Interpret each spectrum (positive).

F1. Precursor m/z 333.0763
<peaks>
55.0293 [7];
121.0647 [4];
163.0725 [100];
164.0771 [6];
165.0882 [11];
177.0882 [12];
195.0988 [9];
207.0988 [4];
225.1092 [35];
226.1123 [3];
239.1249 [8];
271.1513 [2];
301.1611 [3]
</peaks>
Tentative composition C20H13O5+. This scan alone may not settle the call. Much of the strong signal is not assigned to this ion. tR 3.3 min.

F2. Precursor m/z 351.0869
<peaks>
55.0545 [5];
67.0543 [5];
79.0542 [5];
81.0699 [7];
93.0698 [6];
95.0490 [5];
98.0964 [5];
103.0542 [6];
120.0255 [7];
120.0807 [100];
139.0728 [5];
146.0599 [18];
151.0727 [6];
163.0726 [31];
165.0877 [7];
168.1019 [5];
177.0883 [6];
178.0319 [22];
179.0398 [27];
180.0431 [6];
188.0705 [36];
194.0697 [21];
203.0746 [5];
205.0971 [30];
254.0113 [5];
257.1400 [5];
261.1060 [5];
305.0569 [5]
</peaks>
By mass alone: 120.0807 C8H10N+, 103.0542 C8H7+, 98.0964 C6H12N+, 93.0698 C7H9+, 81.0699 C6H9+, 55.0545 C4H7+. No formula scored well. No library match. tR 3.3 min.

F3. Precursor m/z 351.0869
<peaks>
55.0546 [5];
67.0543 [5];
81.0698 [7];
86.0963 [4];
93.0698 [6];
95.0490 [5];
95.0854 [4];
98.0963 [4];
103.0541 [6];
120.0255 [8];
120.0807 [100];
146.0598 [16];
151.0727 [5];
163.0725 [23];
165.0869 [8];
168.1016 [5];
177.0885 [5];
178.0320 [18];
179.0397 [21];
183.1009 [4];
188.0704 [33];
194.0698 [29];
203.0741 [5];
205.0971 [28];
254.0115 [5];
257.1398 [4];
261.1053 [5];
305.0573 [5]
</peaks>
By mass alone: 120.0807 C8H10N+, 103.0541 C8H7+, 93.0698 C7H9+, 81.0698 C6H9+, 55.0546 C4H7+. No formula scored well. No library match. tR 3.3 min.

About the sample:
Instrument: Q Exactive
Sample: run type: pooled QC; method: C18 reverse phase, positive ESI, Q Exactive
Data set: Chemical and Genetic Fungal Diversity
Keywords: LCMS, ALTERNARIA
